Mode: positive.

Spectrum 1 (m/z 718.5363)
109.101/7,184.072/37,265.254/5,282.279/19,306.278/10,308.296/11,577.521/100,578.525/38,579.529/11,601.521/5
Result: Ion formula C39H77NO8P+; adduct and structure open. RT 8.7 min.

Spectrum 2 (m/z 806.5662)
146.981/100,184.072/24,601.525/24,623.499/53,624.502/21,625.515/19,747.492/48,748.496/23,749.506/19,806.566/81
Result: Best ion formula, uncertain: C44H82NNaO8P+. RT 8.9 min.
Annotated peaks: 806.566: C44H82NNaO8P+ precursor | 749.506: C41H75NaO8P+ loss of C3H7N | 747.492: C41H73NaO8P+ loss of C3H9N | 146.981: C2H5NaO4P+

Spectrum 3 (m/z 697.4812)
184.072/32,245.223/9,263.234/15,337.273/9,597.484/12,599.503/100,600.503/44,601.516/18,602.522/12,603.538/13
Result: Mass differences fit H3PO4 to 599.503. RT 9.2 min.

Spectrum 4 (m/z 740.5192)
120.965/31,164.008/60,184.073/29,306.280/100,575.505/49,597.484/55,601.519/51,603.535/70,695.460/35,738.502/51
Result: Best ion formula, uncertain: C41H75NO8P+. Class: Glycerophospholipids. RT 9.4 min.
Annotated peaks: 695.460: C39H68O8P+ loss of C2H7N | 603.535: C39H71O4+ | 601.519: C39H69O4+ | 575.505: C40H65NO+• | 306.280: C20H36NO+

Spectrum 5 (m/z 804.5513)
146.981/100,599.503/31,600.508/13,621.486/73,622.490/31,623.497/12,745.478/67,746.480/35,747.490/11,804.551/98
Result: A weak lead: PC 36:4, C44H80NO8P, [M+Na]+. RT 9.4 min.
Annotated peaks: 804.551: C44H80NNaO8P+ precursor | 747.490: C41H73NaO8P+ loss of C3H7N | 746.480: C41H72NaO8P+• | 745.478: C41H71NaO8P+ loss of C3H9N | 599.503: C39H67O4+ | 146.981: C2H5NaO4P+

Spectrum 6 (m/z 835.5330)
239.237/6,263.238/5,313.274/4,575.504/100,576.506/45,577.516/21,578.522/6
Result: A weak lead: PI 34:2, C43H79O13P, [M+H]+. RT 9.6 min.
Annotated peaks: 577.516: C37H69O4+ | 575.504: C37H67O4+ | 239.237: C16H31O+

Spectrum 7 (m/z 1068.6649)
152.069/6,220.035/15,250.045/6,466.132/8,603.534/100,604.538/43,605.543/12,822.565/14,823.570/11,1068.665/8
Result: Likely formula C53H98NO18P ([M+H]+, ion C53H99NO18P+). RT 9.6 min.
Ranked candidates for C53H98NO18P [M+H]+: CCCCCCCCC=CCCCCCCCC(=O)OCC(COP(=O)(O)OCCNCC1(O)OCC(O)C(OC2OC(CO)C(O)C(O)C2O)C1O)OC(=O)CCCCCCCC=CCCCCCCCC (in silico) 13% | other 87%
Annotated peaks: 1068.665: C53H99NO18P+ precursor | 603.534: C39H71O4+ | 220.035: C7H11NO5P+

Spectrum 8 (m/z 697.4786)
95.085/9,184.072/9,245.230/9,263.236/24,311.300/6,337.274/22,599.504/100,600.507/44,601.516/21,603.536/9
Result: A weak lead: PA 36:4, C39H69O8P, [M+H]+. RT 9.7 min.
Annotated peaks: 601.516: C39H69O4+ loss of HO4P | 599.504: C39H67O4+ loss of H3PO4 | 337.274: C21H37O3+ | 263.236: C18H31O+ | 95.085: C7H11+

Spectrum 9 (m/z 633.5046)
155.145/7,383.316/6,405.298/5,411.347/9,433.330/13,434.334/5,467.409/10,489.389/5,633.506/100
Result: Ion formula C37H70NaO6+; adduct and structure open. Class: Glycerolipids. RT 9.7 min.
Annotated peaks: 633.506: C37H70NaO6+ precursor | 489.389: C29H54NaO4+ | 467.409: C29H55O4+ | 411.347: C25H47O4+ | 405.298: C23H42NaO4+ | 383.316: C23H43O4+

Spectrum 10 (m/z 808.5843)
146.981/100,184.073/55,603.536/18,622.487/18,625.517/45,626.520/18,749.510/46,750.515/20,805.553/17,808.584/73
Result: Ion formula C44H84NNaO8P+; adduct and structure open. A better scan would help confirm this. RT 10.0 min.
Annotated peaks: 808.584: C44H84NNaO8P+ precursor | 749.510: C41H75NaO8P+ loss of C3H9N | 146.981: C2H5NaO4P+

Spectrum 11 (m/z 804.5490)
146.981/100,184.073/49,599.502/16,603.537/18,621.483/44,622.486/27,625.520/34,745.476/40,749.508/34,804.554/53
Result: A weak lead: PC 36:4, C44H80NO8P, [M+Na]+. RT 10.0 min.
Annotated peaks: 804.554: C44H80NNaO8P+ precursor | 745.476: C41H71NaO8P+ loss of C3H9N | 625.520: C41H69O4+ | 603.537: C42H69NO+• | 146.981: C2H5NaO4P+

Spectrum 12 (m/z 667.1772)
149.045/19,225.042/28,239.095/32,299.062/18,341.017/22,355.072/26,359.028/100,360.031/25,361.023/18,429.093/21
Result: Likely siloxane background ion. RT 10.0 min.

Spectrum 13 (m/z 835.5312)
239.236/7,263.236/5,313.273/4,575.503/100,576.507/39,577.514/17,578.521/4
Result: A weak lead: PI 34:2, C43H79O13P, [M+H]+. RT 10.1 min.
Annotated peaks: 577.514: C37H69O4+ | 575.503: C37H67O4+ | 313.273: C19H37O3+ | 263.236: C18H31O+ | 239.236: C16H31O+

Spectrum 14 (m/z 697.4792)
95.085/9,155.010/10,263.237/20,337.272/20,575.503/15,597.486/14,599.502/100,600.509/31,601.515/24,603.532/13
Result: A weak lead: PA 36:4, C39H69O8P, [M+H]+. RT 10.2 min.
Annotated peaks: 601.515: C39H69O4+ loss of HO4P | 600.509: C39H68O4+• | 599.502: C39H67O4+ loss of H3PO4 | 597.486: C39H65O4+ loss of H5O4P | 575.503: C37H67O4+ | 337.272: C21H37O3+ | 263.237: C18H31O+ | 155.010: C3H8O5P+ | 95.085: C7H11+

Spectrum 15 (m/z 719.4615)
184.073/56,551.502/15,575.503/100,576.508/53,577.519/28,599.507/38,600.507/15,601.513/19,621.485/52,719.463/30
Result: Mass differences fit H3PO4 to 621.485. RT 10.2 min.

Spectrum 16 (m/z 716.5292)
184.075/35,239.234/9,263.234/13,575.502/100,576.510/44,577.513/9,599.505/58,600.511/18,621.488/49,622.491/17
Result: No confident match or formula. RT 10.4 min.

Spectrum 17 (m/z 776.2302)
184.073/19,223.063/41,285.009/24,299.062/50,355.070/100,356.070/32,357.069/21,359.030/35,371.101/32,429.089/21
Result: Likely siloxane background ion. RT 10.5 min.

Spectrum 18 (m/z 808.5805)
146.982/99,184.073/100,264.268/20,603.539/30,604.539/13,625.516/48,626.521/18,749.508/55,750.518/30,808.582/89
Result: Mass differences fit C3H9N to 749.508. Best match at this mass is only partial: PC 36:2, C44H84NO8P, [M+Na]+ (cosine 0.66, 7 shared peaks). RT 10.5 min.

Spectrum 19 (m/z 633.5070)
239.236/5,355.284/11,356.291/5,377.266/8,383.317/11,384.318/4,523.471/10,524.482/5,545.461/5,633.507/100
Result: Ion formula C37H70NaO6+; adduct and structure open. Class: Glycerolipids. RT 10.6 min.
Annotated peaks: 633.507: C37H70NaO6+ precursor | 377.266: C21H38NaO4+ | 355.284: C21H39O4+ | 239.236: C16H31O+

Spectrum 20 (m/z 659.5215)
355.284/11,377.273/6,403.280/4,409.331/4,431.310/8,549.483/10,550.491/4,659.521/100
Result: Best ion formula, uncertain: C39H72NaO6+. RT 10.7 min.
Annotated peaks: 659.521: C39H72NaO6+ precursor | 431.310: C25H44NaO4+ | 409.331: C25H45O4+ | 403.280: C23H40NaO4+ | 355.284: C21H39O4+

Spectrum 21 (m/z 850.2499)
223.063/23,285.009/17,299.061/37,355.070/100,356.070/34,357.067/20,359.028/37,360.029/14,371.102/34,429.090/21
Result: Likely siloxane background ion. RT 11.0 min.

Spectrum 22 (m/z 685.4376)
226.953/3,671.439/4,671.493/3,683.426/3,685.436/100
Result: Ion formula C42H63NaO4P+; adduct and structure open. Another ion of the same compound would help confirm this. RT 11.7 min.

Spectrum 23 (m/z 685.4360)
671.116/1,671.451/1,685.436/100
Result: Best ion formula, uncertain: C42H63NaO4P+. Another ion of the same compound would help confirm this. RT 11.8 min.

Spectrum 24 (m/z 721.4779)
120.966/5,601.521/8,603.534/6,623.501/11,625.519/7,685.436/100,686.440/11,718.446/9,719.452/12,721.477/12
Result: Best ion formula, uncertain: C39H71NaO8P+. This spectrum alone may not be enough to confirm it. Much of the strong signal is not assigned to this ion. RT 11.8 min.

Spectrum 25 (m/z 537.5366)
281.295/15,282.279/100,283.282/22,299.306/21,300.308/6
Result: [M+H]+ of C34H68N2O2; a weak lead is N-[2-(hexadecanoylamino)ethyl]hexadecanamide, CCCCCCCCCCCCCCCC(=O)NCCNC(=O)CCCCCCCCCCCCCCC or something close to it. RT 11.9 min.
Ranked candidates for C34H68N2O2 [M+H]+: N-[2-(hexadecanoylamino)ethyl]hexadecanamide, CCCCCCCCCCCCCCCC(=O)NCCNC(=O)CCCCCCCCCCCCCCC 68% | other 32%
Annotated peaks: 299.306: C18H39N2O+ | 282.279: C18H36NO+ | 281.295: C18H37N2+

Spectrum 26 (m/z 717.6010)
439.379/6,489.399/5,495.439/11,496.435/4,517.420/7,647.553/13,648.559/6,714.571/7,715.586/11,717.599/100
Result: Likely formula C43H82O6 ([M+Na]+, ion C43H82NaO6+). RT 12.6 min.
Annotated peaks: 717.599: C43H82NaO6+ precursor | 647.553: C39H76NaO5+ loss of C4H6O | 517.420: C31H58NaO4+ | 439.379: C27H51O4+

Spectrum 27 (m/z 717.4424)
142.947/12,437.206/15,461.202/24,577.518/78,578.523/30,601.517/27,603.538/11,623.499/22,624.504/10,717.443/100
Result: Best ion formula, uncertain: C39H67NaO8P+. A better scan would help confirm this. Much of the strong signal is not assigned to this ion. RT 13.1 min.

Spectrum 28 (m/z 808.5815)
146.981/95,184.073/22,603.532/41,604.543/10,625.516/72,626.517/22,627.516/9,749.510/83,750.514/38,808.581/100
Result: Ion formula C44H84NNaO8P+; adduct and structure open. RT 13.1 min.
Annotated peaks: 808.581: C44H84NNaO8P+ precursor | 749.510: C41H75NaO8P+ loss of C3H9N | 146.981: C2H5NaO4P+

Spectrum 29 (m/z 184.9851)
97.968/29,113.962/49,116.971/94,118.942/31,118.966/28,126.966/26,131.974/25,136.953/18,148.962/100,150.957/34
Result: Likely inorganic or metal-containing ion. RT 13.3 min.

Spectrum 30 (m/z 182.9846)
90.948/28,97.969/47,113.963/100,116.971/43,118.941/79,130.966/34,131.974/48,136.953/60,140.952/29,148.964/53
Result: Likely inorganic or metal-containing ion. RT 13.3 min.

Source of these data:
Acquired on: maXis
This injection: method: C18 RP-UHPLC, positive mode, maXis Impact; run type: blank
Project: GFOP - Food - Plate23 candy complex
